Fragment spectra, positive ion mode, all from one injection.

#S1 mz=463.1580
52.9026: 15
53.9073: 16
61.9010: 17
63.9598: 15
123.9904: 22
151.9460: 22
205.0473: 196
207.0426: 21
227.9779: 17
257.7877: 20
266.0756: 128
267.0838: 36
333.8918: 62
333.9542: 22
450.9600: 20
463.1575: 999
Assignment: Tentatively COc1cc(C(O)C(CO)Oc2c(OC)cc(C(O)C(O)CO)cc2OC)ccc1O (C21H28O10, [M+Na]+). A better scan would help confirm this. tR 213 s.
Assigned peaks: 463.1575 C21H28NaO10+ precursor | 267.0838 C11H16NaO6+ | 266.0756 C11H15NaO6+• | 207.0426 C12H8NaO2+ | 205.0473 C9H10NaO4+
Structure candidates for C21H28O10 [M+Na]+, most likely first: COc1cc(C(O)C(CO)Oc2c(OC)cc(C(O)C(O)CO)cc2OC)ccc1O: 58% | not listed: 42%

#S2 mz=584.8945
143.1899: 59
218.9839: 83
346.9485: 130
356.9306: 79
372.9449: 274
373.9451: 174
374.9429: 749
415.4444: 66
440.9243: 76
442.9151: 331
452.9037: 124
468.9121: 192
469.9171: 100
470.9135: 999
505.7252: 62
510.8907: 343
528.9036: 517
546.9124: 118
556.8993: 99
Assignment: Likely inorganic or metal-containing ion. tR 102 s.

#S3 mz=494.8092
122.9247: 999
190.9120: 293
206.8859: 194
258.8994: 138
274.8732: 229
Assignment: Likely inorganic or metal-containing ion. tR 107 s.

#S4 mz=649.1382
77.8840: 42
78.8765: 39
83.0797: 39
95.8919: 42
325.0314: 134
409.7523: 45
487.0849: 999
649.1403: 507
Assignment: Likely Quercetin-3,4'-O-di-beta-glucoside, O=c1c(OC2OC(CO)C(O)C(O)C2O)c(-c2ccc(OC3OC(CO)C(O)C(O)C3O)c(O)c2)oc2cc(O)cc(O)c12 or a close isomer (C27H30O17, [M+Na]+). tR 207 s.
Assigned peaks: 649.1403 C27H30NaO17+ precursor | 487.0849 C21H20NaO12+ | 325.0314 C15H10NaO7+
Structure candidates for C27H30O17 [M+Na]+, most likely first: q-Gal-glu, O=c1c(OC2OC(CO)C(O)C(O)C2O)c(-c2ccc(O)c(O)c2)oc2cc(OC3OC(CO)C(O)C(O)C3O)cc(O)c12: 22% | Quercetin-3,4'-O-di-beta-glucoside, O=c1c(OC2OC(CO)C(O)C(O)C2O)c(-c2ccc(OC3OC(CO)C(O)C(O)C3O)c(O)c2)oc2cc(O)cc(O)c12: 10% | Quercetin 7,4'-diglucoside, O=c1c(O)c(-c2ccc(OC3OC(CO)C(O)C(O)C3O)c(O)c2)oc2cc(OC3OC(CO)C(O)C(O)C3O)cc(O)c12: 7% | O=c1c(O)c(-c2ccc(OC3OC(CO)C(O)C(O)C3O)c(O)c2)oc2cc(O)cc(OC3OC(CO)C(O)C(O)C3O)c12: 4% | not listed: 57%

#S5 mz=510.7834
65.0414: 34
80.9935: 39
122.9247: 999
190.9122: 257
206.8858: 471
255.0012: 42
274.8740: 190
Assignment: Likely inorganic or metal-containing ion. tR 107 s.

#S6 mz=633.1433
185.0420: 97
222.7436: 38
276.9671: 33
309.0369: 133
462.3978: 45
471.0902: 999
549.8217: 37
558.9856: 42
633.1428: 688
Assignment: Likely kaempferol 3,7-di-O-glucoside, O=c1c(OC2OC(CO)C(O)C(O)C2O)c(-c2ccc(O)cc2)oc2cc(OC3OC(CO)C(O)C(O)C3O)cc(O)c12 or a close isomer (C27H30O16, [M+Na]+). tR 219 s.
Assigned peaks: 633.1428 C27H30NaO16+ precursor | 471.0902 C21H20NaO11+ | 309.0369 C15H10NaO6+ | 185.0420 C6H10NaO5+
Structure candidates for C27H30O16 [M+Na]+, most likely first: kaempferol 3,7-di-O-glucoside, O=c1c(OC2OC(CO)C(O)C(O)C2O)c(-c2ccc(O)cc2)oc2cc(OC3OC(CO)C(O)C(O)C3O)cc(O)c12: 16% | Cyanidin-3,5-di-O-glucoside, [O-]c1cc(-c2[o+]c3cc(O)cc(OC4OC(CO)C(O)C(O)C4O)c3cc2OC2OC(CO)C(O)C(O)C2O)ccc1O: 10% | not listed: 74%

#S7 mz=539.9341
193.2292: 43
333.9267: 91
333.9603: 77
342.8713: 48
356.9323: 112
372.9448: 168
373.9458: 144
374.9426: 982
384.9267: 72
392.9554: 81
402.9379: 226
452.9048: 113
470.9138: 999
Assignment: Likely inorganic or metal-containing ion. tR 103 s.

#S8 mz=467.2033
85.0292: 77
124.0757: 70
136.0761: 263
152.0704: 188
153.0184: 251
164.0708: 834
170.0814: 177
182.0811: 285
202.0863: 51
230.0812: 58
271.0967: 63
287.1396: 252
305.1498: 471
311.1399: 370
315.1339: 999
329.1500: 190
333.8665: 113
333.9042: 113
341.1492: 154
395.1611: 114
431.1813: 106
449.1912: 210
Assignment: Likely formula C22H30N2O9 ([M+H]+, ion C22H31N2O9+). A better scan would help confirm this. tR 220 s.
Assigned peaks: 449.1912 C22H29N2O8+ (loss of H2O) | 431.1813 C22H27N2O7+ (loss of 2 H2O) | 395.1611 C22H23N2O5+ (loss of H8O4) | 341.1492 C19H21N2O4+ | 329.1500 C18H21N2O4+ | 315.1339 C17H19N2O4+ | 305.1498 C16H21N2O4+ | 287.1396 C16H19N2O3+ | 271.0967 C16H15O4+ | 230.0812 C13H12NO3+ | 202.0863 C12H12NO2+ | 182.0811 C9H12NO3+ | 170.0814 C8H12NO3+ | 164.0708 C9H10NO2+ | 153.0184 C7H5O4+ | 152.0704 C8H10NO2+ | 136.0761 C8H10NO+ | 124.0757 C7H10NO+ | 85.0292 C4H5O2+

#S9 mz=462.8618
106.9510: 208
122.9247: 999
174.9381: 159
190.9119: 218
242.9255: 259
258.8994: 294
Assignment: Likely inorganic or metal-containing ion. tR 106 s.

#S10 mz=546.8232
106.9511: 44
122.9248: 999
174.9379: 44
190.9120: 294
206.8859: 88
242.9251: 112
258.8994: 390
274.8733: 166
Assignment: Likely inorganic or metal-containing ion. tR 106 s.

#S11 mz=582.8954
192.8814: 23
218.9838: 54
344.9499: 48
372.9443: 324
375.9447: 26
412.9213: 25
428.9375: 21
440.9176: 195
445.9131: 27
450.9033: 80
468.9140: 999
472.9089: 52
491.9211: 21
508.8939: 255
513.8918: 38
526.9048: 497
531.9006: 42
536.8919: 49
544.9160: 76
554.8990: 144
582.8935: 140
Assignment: Likely inorganic or metal-containing ion. tR 102 s.

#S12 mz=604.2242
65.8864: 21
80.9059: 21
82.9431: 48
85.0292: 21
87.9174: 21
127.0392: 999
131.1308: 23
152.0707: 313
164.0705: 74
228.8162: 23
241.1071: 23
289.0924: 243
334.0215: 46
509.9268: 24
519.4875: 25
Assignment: Formula candidates: C26H38NO15+ (score 0.87, explains 68%). If right, neutral C26H34O15, [M+NH4]+. If C26H38NO15+: fragments: 289.0924 C12H17O8+, 164.0705 C9H10NO2+, 152.0707 C8H10NO2+, 127.0392 C6H7O3+. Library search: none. tR 116 s.

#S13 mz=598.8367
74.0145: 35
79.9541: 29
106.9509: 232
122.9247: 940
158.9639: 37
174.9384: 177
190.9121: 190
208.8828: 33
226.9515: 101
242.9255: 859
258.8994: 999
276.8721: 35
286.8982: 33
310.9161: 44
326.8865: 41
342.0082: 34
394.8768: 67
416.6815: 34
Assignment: Likely inorganic or metal-containing ion. tR 107 s.

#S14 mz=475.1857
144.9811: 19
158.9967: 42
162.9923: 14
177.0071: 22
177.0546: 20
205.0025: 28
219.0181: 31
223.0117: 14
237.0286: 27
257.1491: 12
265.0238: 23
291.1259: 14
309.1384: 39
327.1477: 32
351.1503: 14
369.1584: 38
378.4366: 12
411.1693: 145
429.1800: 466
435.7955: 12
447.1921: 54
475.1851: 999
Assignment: Losses from the precursor: CO to 447.1921, CH2O2 to 429.1800, CH2O2 + H2O to 411.1693. Formula: undetermined. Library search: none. tR 206 s.

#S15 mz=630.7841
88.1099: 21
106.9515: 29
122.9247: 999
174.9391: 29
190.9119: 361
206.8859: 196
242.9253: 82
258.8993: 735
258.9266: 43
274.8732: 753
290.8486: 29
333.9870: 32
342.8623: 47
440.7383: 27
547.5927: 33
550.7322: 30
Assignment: Likely inorganic or metal-containing ion. tR 107 s.

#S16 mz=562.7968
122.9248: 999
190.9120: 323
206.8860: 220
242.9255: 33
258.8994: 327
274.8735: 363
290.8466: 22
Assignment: Likely inorganic or metal-containing ion. tR 107 s.

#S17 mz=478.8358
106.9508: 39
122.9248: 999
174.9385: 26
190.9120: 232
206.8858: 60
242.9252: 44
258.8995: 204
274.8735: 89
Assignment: Likely inorganic or metal-containing ion. tR 106 s.

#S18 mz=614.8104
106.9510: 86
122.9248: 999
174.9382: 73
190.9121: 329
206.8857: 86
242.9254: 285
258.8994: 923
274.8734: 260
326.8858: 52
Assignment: Likely inorganic or metal-containing ion. tR 106 s.

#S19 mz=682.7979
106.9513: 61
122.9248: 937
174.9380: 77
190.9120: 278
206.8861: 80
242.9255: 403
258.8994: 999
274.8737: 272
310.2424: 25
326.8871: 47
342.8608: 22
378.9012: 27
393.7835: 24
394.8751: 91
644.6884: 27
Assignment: Likely inorganic or metal-containing ion. tR 107 s.

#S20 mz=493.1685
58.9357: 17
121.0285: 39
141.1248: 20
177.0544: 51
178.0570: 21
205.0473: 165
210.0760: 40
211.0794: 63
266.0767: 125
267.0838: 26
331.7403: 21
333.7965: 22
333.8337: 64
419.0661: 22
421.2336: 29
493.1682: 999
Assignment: Likely formula C22H30O11 ([M+Na]+, ion C22H30NaO11+). A better scan would help confirm this. tR 212 s.
Assigned peaks: 493.1682 C22H30NaO11+ precursor | 267.0838 C11H16NaO6+ | 266.0767 C11H15NaO6+• | 205.0473 C9H10NaO4+ | 177.0544 C10H9O3+ | 121.0285 C7H5O2+
Structure candidates for C22H30O11 [M+Na]+, most likely first: COc1cc(C(O)C(CO)Oc2c(OC)cc(C(O)C(O)CO)cc2OC)cc(OC)c1O (in silico): 11% | not listed: 89%

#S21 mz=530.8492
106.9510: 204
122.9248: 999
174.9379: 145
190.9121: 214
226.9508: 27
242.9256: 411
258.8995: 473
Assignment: Likely inorganic or metal-containing ion. tR 106 s.

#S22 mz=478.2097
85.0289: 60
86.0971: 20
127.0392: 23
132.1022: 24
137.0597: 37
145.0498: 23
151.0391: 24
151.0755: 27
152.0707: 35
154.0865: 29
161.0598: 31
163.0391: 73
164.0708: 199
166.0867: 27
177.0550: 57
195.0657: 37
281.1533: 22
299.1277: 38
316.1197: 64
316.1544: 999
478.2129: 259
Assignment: Low-mass fragments fit 85.0289 C4H5O2+. Formula candidates: C21H36NO9S+ (score 0.26, explains 100%). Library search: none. tR 115 s.

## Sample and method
Species: Celosia argentea
Instrument: Orbitrap Fusion
This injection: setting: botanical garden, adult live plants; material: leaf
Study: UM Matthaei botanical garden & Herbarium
